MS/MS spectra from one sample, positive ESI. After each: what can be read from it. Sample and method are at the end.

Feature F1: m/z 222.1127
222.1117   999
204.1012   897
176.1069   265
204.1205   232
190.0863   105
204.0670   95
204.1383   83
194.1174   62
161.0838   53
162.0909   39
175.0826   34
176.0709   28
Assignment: Neutral losses: H2O to 204.1012, CH4O to 190.0863, CH2O2 to 176.1069. Main product ions: 204.1012 C12H14NO2+, 194.1174 C11H16NO2+, 190.0863 C11H12NO2+, 176.1069 C11H14NO+, 162.0909 C10H12NO+. C12H16NO3+; most likely C12H15NO3 as [M+H]+. No structure assigned. (p = 0.90). Retention time: 3.2 min.

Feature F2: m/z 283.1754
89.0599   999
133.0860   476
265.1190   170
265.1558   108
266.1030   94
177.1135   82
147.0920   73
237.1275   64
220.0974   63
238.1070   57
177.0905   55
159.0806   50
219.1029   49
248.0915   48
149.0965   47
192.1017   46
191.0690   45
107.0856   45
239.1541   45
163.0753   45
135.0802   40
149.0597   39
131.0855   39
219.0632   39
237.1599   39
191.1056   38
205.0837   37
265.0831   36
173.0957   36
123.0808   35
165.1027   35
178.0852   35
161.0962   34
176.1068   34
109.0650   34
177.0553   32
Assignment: Small ions: 147.0920 C9H11N2+, 133.0860 C6H13O3+, 89.0599 C4H9O2+. Possible markers: 133.0860 (polyethylene glycol unit), 89.0599 (polyethylene glycol unit). Candidate ion formulas, none certain: C12H27O7+ 0.22. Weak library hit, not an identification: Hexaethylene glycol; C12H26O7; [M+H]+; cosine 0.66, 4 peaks. Retention time: 3.0 min.

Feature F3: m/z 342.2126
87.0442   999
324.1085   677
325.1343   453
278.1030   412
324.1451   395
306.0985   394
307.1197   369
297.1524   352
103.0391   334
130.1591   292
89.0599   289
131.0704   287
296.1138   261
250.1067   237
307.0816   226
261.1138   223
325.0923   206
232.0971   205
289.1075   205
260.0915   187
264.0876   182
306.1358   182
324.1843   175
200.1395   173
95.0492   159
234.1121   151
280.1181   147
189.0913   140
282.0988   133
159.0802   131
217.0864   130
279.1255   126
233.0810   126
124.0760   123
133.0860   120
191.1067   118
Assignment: Main product ions: 103.0391 C4H7O3+, 87.0442 C4H7O2+. Composition C14H32NO8+; not identified further. Much of the strong signal is not assigned to this ion. Retention time: 3.0 min.

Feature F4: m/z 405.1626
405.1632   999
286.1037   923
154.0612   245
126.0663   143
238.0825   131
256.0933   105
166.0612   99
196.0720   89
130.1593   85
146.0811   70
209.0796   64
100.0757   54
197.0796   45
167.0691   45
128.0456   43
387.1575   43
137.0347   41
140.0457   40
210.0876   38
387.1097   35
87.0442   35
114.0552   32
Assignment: Small ions: 154.0612 C6H8N3O2+, 146.0811 C6H12NO3+, 130.1593 C8H20N+, 126.0663 C5H8N3O+, 100.0757 C5H10NO+. No formula scored well. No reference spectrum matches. Retention time: 3.0 min.

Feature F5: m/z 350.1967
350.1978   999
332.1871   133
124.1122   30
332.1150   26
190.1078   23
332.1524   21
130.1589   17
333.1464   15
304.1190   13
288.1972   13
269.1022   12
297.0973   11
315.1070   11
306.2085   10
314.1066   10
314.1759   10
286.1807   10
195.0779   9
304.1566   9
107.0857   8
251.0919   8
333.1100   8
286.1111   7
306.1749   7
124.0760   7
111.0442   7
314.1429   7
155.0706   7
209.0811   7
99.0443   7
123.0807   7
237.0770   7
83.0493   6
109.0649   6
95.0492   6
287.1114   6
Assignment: Neutral losses: H2O to 332.1871. Main product ions: 314.1759 C19H24NO3+, 190.1078 C8H16NO4+, 130.1589 C8H20N+, 124.1122 C8H14N+. Tentative composition C19H28NO5+. Retention time: 3.0 min.

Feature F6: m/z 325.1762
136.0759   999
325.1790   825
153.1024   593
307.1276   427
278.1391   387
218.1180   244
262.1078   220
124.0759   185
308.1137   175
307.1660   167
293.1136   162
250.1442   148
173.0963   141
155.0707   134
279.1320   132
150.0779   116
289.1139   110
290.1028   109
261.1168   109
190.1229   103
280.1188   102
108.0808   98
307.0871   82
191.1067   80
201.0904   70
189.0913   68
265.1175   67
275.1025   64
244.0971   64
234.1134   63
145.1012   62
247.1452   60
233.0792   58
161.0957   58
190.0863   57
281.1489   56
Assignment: Neutral losses: H2O to 307.1660, C2H7N to 280.1188, C2H5NO2 to 250.1442. Small ions: 161.0957 C11H13O+, 155.0707 C8H11O3+, 153.1024 C8H13N2O+, 150.0779 C6H8N5+, 145.1012 C11H13+, 136.0759 C8H10NO+, 124.0759 C7H10NO+, 108.0808 C7H10N+. Possible markers: 136.0759 (tyrosine immonium). No formula scored well. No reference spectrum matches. Retention time: 3.1 min.

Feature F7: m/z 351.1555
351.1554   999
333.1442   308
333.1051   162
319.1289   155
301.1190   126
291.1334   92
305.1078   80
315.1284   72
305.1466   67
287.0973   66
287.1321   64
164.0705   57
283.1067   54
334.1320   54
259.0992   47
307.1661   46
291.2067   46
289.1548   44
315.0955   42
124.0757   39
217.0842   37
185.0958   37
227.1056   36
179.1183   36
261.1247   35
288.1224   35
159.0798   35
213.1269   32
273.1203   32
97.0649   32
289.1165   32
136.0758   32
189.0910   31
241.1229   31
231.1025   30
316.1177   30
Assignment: Neutral losses: H2O to 333.1442, CH4O to 319.1289, CO2 to 307.1661, C2H4O2 to 291.1334. Main product ions: 333.1442 C17H21N2O5+, 319.1289 C16H19N2O5+, 301.1190 C16H17N2O4+. Tentative composition C17H23N2O6+. (p = 0.85). Retention time: 3.2 min.

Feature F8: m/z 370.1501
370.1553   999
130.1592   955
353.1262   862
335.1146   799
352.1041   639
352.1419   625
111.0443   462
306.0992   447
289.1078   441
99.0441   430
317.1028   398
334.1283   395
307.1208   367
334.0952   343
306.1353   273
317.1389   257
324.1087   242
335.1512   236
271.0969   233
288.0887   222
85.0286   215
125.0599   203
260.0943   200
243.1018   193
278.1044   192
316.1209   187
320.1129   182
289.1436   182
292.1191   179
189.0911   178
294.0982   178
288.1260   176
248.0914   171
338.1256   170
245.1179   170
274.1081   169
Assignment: Neutral losses: 2 H2O to 334.1283, C2H6O to 324.1087. Small ions: 130.1592 C8H20N+, 125.0599 C7H9O2+, 111.0443 C6H7O2+, 99.0441 C5H7O2+, 85.0286 C4H5O2+. No formula scored well. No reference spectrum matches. Retention time: 3.1 min.

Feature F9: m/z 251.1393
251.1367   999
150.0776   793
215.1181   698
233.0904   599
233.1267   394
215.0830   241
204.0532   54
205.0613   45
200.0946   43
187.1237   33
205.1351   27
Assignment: Neutral losses: 2 H2O to 215.1181. No formula scored well. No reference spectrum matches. Retention time: 3.0 min.

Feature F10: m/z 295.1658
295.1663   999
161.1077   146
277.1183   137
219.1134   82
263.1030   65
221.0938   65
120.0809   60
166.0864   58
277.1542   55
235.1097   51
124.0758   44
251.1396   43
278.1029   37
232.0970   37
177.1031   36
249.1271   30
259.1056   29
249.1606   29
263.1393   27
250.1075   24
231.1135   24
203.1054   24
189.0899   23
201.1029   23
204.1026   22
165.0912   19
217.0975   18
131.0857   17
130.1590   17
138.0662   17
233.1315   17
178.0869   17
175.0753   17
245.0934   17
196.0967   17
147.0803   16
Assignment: Neutral losses: H2O to 277.1542, CH4O to 263.1393, C2H7N to 250.1075, CH2O2 to 249.1606. Tentative composition C15H23N2O4+. This ion alone may not settle the call. (p = 0.55). Retention time: 3.1 min.

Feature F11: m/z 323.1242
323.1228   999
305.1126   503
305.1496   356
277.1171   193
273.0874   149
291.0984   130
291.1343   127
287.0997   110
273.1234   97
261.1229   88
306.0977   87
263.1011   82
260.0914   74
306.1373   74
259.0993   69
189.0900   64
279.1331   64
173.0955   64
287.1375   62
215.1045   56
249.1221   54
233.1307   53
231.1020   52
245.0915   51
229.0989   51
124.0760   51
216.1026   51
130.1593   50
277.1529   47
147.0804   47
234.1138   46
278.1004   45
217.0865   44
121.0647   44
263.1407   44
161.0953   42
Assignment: Neutral losses: NH3 to 306.0977, H2O to 305.1126, CH4O to 291.0984. Assigned ions: 305.1126 C15H17N2O5+, 273.0874 C14H13N2O4+. Composition C15H19N2O6+; not identified further. Retention time: 3.1 min.

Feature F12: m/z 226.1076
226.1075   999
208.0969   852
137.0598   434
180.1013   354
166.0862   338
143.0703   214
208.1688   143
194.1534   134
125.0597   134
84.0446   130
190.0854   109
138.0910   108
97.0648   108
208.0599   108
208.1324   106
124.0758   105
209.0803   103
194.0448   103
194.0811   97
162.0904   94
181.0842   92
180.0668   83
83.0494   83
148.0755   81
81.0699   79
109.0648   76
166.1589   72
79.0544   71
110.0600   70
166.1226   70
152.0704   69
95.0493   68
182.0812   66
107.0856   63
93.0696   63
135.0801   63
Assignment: Neutral losses: H2O to 208.0969, 2 H2O to 190.0854, CH2O2 to 180.1013, C2H4O2 to 166.0862. Fragment formulas: 208.0969 C11H14NO3+, 180.1013 C10H14NO2+, 137.0598 C8H9O2+. C11H16NO4+; most likely C11H15NO4 as [M+H]+. No structure assigned. (p = 0.84). Retention time: 3.2 min.

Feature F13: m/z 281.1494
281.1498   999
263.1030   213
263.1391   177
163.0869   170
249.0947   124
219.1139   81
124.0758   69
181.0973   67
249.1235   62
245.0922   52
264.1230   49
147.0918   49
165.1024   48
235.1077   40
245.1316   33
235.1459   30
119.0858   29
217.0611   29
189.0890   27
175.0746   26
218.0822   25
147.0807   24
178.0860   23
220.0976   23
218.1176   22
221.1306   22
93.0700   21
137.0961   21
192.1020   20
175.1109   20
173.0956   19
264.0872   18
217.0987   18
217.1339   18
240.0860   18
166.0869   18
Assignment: Neutral losses: NH3 to 264.1230, H2O to 263.1391, CH4O to 249.1235, C2H6O to 235.1077. Peaks explained: 263.1391 C14H19N2O3+, 219.1139 C12H15N2O2+, 163.0869 C9H11N2O+, 124.0758 C7H10NO+. Composition C14H21N2O4+; not identified further. (p = 0.91). Retention time: 3.1 min.

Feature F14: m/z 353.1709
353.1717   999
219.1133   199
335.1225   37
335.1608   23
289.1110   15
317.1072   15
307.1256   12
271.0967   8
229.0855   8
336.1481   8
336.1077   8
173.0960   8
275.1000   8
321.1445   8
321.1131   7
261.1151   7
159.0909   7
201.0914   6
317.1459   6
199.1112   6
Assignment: Neutral losses: H2O to 335.1608. Candidate ion formulas, none certain: C17H25N2O6+ 0.92. Top candidate: [M+H]+ of C17H24N2O6. Assuming C17H25N2O6+: assigned ions: 335.1608 C17H23N2O5+, 271.0967 C16H15O4+, 229.0855 C14H13O3+, 219.1133 C12H15N2O2+. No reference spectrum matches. Retention time: 3.2 min.

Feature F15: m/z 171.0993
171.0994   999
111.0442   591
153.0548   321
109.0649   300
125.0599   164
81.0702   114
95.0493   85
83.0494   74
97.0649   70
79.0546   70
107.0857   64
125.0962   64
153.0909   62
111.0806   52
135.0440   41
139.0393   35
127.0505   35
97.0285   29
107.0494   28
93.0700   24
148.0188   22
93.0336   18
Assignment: Small ions: 127.0505 C5H7N2O2+, 125.0599 C7H9O2+, 111.0442 C6H7O2+, 97.0649 C6H9O+, 95.0493 C6H7O+. No formula scored well. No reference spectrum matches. Retention time: 3.2 min.

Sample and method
Source given for the study: environmental samples
MS platform: Q Exactive
Study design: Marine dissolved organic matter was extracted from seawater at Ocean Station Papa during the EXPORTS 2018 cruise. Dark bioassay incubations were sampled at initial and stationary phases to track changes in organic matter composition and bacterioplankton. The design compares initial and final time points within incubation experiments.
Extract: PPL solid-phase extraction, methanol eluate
Time: initial
Setting: dark incubation experiment
Material: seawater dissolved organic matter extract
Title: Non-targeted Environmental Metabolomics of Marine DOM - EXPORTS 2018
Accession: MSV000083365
